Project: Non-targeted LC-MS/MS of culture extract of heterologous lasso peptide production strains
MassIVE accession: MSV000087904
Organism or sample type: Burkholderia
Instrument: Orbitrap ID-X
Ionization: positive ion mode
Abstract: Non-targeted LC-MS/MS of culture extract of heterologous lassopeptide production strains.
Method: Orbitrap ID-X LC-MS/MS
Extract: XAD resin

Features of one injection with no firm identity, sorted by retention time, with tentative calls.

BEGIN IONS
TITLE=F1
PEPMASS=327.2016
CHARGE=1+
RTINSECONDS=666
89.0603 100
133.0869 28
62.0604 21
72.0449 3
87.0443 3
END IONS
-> heptaethylene glycol, OCCOCCOCCOCCOCCOCCOCCO; C14H30O8, [M+H]+. No standard was run. Class: Organooxygen compounds. This scan alone may not settle the call.
Peak assignments: m/z 89.0603 C4H9O2+ (piece *CCOCCO)
Candidates for C14H30O8 [M+H]+, with the chance of each: heptaethylene glycol, OCCOCCOCCOCCOCCOCCOCCO 0.92; none of these 0.08

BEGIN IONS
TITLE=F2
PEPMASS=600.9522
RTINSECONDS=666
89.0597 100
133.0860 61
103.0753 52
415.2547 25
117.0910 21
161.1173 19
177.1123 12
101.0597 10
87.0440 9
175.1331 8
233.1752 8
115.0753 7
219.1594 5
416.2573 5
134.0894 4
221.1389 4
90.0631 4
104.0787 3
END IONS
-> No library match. No formula scored well. Fragments with one fitting formula: 161.1173 C8H17O3+, 117.0910 C6H13O2+, 115.0753 C6H11O2+, 103.0753 C5H11O2+, 101.0597 C5H9O2+, 89.0597 C4H9O2+, 87.0440 C4H7O2+.

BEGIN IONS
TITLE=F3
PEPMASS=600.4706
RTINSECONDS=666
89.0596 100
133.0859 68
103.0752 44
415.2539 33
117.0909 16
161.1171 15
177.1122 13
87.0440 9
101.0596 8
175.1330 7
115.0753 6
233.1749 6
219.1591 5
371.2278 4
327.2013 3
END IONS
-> Likely Polidocanol, CCCCCCCCCCCCOCCOCCOCCOCCOCCOCCOCCOCCOCCO or a close isomer (C30H62O10, [M+NH4]+). Class: Organooxygen compounds.
Peak assignments: m/z 415.2539 C18H39O10+; m/z 233.1749 C12H25O4+; m/z 219.1591 C11H23O4+; m/z 177.1122 C8H17O4+; m/z 175.1330 C9H19O3+; m/z 161.1171 C8H17O3+; m/z 117.0909 C6H13O2+; m/z 115.0753 C6H11O2+; m/z 103.0752 C5H11O2+; m/z 101.0596 C5H9O2+; m/z 89.0596 C4H9O2+; m/z 87.0440 C4H7O2+
Candidates for C30H62O10 [M+NH4]+, with the chance of each: Polidocanol, CCCCCCCCCCCCOCCOCCOCCOCCOCCOCCOCCOCCOCCO 0.82; none of these 0.18

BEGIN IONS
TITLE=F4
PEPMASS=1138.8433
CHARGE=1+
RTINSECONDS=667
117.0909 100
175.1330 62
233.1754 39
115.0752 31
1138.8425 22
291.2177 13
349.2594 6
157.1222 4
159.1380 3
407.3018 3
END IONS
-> [M+NH4]+ of C57H116O20; best candidate, uncertain: CC(O)COC(C)COC(C)COC(C)COC(C)COC(C)COC(C)COC(C)COC(C)COC(C)COC(C)COC(C)COC(C)COC(C)COC(C)COC(C)COC(C)COC(C)COC(C)CO.
Peak assignments: m/z 1138.8425 C57H120NO20+ precursor; m/z 349.2594 C18H37O6+; m/z 291.2177 C15H31O5+; m/z 233.1754 C12H25O4+; m/z 175.1330 C9H19O3+; m/z 157.1222 C9H17O2+; m/z 117.0909 C6H13O2+; m/z 115.0752 C6H11O2+
Candidates for C57H116O20 [M+NH4]+, with the chance of each: CC(O)COC(C)COC(C)COC(C)COC(C)COC(C)COC(C)COC(C)COC(C)COC(C)COC(C)COC(C)COC(C)COC(C)COC(C)COC(C)COC(C)COC(C)COC(C)CO 0.68; none of these 0.32

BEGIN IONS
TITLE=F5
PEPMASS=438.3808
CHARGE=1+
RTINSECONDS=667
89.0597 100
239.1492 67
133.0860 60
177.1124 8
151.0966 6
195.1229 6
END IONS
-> Ion C23H52NO6+, likely [M+NH4]+ of C23H48O6; structure open. Class: Organooxygen compounds.
Peak assignments: m/z 239.1492 C10H23O6+; m/z 195.1229 C8H19O5+; m/z 151.0966 C6H15O4+
Candidates for C23H48O6 [M+NH4]+, with the chance of each: 2-[2-[2-[2-(2-tridecoxyethoxy)ethoxy]ethoxy]ethoxy]ethanol, CCCCCCCCCCCCCOCCOCCOCCOCCOCCO 0.20; CCCCCCCCCCCC(C)OCCOCCOCCOCCOCCO (in silico) 0.11; none of these 0.69

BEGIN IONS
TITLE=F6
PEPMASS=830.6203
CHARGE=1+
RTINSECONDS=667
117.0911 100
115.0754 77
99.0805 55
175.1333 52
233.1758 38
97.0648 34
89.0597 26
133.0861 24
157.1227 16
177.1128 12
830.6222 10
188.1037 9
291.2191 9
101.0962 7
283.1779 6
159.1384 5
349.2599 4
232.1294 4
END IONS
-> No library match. No formula scored well. Fragments with one fitting formula: 157.1227 C9H17O2+, 117.0911 C6H13O2+, 115.0754 C6H11O2+, 101.0962 C6H13O+, 99.0805 C6H11O+, 97.0648 C6H9O+, 89.0597 C4H9O2+.

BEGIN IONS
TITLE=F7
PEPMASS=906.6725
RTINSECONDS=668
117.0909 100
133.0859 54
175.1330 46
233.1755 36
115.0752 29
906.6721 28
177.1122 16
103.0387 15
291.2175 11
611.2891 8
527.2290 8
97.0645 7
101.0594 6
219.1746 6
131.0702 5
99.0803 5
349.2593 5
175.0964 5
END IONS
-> [M+NH4]+ of C45H92O16; a weak lead is CC(O)COC(C)COC(C)COC(C)COC(C)COC(C)COC(C)COC(C)COC(C)COC(C)COC(C)COC(C)COC(C)COC(C)COC(C)CO or something close to it. Class: Organooxygen compounds.
Peak assignments: m/z 906.6721 C45H96NO16+ precursor; m/z 349.2593 C18H37O6+; m/z 291.2175 C15H31O5+; m/z 233.1755 C12H25O4+; m/z 219.1746 C15H23O+; m/z 177.1122 C8H17O4+; m/z 175.1330 C9H19O3+; m/z 175.0964 C8H15O4+; m/z 131.0702 C6H11O3+; m/z 117.0909 C6H13O2+; m/z 115.0752 C6H11O2+; m/z 103.0387 C4H7O3+; m/z 101.0594 C5H9O2+; m/z 99.0803 C6H11O+; m/z 97.0645 C6H9O+
Candidates for C45H92O16 [M+NH4]+, with the chance of each: CC(O)COC(C)COC(C)COC(C)COC(C)COC(C)COC(C)COC(C)COC(C)COC(C)COC(C)COC(C)COC(C)COC(C)COC(C)CO 0.37; none of these 0.63

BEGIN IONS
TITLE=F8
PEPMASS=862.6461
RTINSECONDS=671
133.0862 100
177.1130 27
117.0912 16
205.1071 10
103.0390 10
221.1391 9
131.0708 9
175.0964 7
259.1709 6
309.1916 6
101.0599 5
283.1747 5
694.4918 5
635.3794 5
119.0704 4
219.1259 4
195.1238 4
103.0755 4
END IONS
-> [M+NH4]+ of C43H88O15; a weak lead is CCCCCCCCCCCCCCCOCCOCCOCCOCCOCCOCCOCCOCCOCCOCCOCCOCCOCCOCCO or something close to it. Class: Organooxygen compounds.
Peak assignments: m/z 309.1916 C14H29O7+; m/z 283.1747 C12H27O7+; m/z 221.1391 C10H21O5+; m/z 205.1071 C9H17O5+; m/z 195.1238 C8H19O5+; m/z 177.1130 C8H17O4+; m/z 175.0964 C8H15O4+; m/z 131.0708 C6H11O3+; m/z 119.0704 C5H11O3+; m/z 117.0912 C6H13O2+; m/z 103.0755 C5H11O2+; m/z 103.0390 C4H7O3+; m/z 101.0599 C5H9O2+
Candidates for C43H88O15 [M+NH4]+, with the chance of each: CCCCCCCCCCCCCCCOCCOCCOCCOCCOCCOCCOCCOCCOCCOCCOCCOCCOCCOCCO 0.51; none of these 0.49
